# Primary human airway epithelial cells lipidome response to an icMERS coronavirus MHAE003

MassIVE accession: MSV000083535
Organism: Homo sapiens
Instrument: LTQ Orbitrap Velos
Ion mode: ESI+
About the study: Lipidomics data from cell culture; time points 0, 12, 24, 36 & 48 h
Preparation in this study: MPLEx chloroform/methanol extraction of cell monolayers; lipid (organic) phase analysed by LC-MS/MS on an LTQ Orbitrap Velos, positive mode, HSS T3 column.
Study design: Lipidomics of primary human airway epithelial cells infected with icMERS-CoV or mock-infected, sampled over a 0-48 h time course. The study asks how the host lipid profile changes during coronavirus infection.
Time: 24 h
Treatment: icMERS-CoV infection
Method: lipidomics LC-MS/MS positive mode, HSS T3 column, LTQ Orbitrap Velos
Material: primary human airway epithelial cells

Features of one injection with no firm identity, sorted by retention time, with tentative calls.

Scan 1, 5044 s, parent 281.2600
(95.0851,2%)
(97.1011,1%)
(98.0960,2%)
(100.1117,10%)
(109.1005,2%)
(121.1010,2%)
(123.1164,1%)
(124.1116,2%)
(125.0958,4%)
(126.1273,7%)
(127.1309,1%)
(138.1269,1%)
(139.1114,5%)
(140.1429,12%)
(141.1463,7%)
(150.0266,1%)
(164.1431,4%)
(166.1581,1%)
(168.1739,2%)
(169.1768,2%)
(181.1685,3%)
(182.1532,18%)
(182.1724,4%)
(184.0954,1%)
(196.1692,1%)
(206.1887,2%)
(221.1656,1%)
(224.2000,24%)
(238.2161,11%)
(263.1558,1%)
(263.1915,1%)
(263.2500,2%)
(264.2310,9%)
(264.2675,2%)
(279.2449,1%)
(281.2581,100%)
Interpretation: Ion C17H33N2O+, likely [M+H]+ of C17H32N2O; structure open. (p = 0.73)

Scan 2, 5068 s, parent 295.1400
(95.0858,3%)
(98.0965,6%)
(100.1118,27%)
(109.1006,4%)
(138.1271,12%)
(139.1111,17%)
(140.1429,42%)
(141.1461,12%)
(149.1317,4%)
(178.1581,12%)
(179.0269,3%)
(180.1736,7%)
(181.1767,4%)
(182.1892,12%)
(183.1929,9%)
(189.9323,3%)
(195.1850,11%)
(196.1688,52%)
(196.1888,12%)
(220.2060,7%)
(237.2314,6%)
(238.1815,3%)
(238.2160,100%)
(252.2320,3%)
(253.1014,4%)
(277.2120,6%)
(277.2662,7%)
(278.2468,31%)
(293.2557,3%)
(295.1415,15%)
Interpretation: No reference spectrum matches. Formula: undetermined. Small ions: 140.1429 C9H18N+, 138.1271 C9H16N+, 100.1118 C6H14N+.

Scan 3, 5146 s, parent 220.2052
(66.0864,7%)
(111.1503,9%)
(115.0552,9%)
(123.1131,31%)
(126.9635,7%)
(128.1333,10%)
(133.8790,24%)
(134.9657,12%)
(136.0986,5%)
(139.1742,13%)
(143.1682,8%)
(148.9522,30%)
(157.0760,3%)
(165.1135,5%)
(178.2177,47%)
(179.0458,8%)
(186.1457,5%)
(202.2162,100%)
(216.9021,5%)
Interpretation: Tentative composition C15H26N+. A better scan would help confirm this. Some main peaks are unassigned, so the spectrum may be mixed.

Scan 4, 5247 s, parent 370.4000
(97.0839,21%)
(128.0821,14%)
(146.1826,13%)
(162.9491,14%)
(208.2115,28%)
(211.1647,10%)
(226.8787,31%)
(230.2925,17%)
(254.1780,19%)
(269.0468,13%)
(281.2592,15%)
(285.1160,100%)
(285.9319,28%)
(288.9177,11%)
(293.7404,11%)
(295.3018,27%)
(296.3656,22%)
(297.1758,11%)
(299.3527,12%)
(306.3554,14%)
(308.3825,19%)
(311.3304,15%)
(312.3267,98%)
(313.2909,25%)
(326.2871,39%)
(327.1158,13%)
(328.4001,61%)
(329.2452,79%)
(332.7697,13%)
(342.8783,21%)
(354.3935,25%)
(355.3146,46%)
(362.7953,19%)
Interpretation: Tentative composition C24H52NO+. A better scan would help confirm this. Some main peaks are unassigned, so the spectrum may be mixed.

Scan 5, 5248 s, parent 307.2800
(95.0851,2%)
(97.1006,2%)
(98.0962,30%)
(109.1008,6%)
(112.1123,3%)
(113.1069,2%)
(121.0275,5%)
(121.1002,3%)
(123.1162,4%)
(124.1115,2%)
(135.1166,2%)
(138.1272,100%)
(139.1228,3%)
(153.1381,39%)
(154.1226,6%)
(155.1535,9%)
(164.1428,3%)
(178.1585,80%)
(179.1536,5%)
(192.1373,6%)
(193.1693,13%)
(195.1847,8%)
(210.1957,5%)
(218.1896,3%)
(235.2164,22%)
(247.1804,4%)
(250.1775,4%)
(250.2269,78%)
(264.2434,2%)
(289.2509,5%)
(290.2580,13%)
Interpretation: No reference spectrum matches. Formula: undetermined. Small ions: 98.0962 C6H12N+.

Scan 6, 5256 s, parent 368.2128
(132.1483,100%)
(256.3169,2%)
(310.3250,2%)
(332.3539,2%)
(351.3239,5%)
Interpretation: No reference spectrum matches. Tentative formulas, best first: C22H30N3S+ (46% of fragment height). Small ions: 132.1483 C6H18N3+.

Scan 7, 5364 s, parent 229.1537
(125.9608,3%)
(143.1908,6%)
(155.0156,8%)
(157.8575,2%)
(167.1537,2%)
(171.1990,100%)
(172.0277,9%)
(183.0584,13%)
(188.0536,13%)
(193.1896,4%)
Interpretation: Ion formula C11H21N2O3+; adduct and structure open. A better scan would help confirm this. Some main peaks are unassigned, so the spectrum may be mixed.
